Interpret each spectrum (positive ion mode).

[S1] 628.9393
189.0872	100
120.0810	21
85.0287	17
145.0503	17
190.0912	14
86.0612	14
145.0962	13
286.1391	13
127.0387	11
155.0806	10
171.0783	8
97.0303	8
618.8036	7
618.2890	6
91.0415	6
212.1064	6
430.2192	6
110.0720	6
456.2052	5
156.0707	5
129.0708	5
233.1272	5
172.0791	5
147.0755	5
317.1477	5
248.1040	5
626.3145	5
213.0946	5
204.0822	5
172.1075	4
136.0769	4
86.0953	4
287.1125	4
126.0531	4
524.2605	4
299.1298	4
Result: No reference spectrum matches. No formula scored well. Fragments with one fitting formula: 127.0387 C6H7O3+, 120.0810 C8H10N+, 85.0287 C4H5O2+. Eluted at 154 s.

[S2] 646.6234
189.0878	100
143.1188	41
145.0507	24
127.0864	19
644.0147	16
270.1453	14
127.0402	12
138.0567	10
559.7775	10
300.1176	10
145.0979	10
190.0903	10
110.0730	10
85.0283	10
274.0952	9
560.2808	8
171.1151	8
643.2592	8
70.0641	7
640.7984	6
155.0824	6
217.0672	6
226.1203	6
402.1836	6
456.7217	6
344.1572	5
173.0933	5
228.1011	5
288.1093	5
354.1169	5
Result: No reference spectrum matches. No formula scored well. Fragments with one fitting formula: 145.0507 C7H5N4+, 127.0864 C6H11N2O+, 85.0283 C4H5O2+. Eluted at 153 s.

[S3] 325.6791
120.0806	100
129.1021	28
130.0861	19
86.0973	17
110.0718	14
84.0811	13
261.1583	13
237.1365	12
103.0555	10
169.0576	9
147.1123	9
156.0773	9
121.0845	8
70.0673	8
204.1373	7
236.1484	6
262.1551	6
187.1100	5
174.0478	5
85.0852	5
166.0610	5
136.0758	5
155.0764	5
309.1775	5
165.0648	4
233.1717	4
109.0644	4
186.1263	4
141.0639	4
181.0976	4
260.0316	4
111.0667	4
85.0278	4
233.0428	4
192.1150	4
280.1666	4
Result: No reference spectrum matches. No formula scored well. Fragments with one fitting formula: 120.0806 C8H10N+, 110.0718 C5H8N3+, 84.0811 C5H10N+. Eluted at 155 s.

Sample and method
Organism: Acinonyx jubatus
Instrument: maXis
Health: healthy
Treatment: Special Beef diet
Material: feces
Data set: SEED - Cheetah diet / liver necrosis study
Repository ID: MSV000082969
